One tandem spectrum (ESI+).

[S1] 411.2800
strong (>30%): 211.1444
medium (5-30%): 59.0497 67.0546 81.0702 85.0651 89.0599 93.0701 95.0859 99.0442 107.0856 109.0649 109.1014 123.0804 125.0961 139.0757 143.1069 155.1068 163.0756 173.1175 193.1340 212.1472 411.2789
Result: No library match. No confident formula. By mass alone: 143.1069 C8H15O2+, 109.1014 C8H13+, 107.0856 C8H11+, 95.0859 C7H11+, 93.0701 C7H9+, 89.0599 C4H9O2+, 85.0651 C5H9O+, 81.0702 C6H9+, 67.0546 C5H7+, 59.0497 C3H7O+. RT 2.8 min.

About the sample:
Source: Homo sapiens
MS platform: Q Exactive
Sample metadata: method: C18 reverse phase, positive ESI, Q Exactive; time: day 5; material: arm skin swab; extract: ethanol-water (9:1)
MassIVE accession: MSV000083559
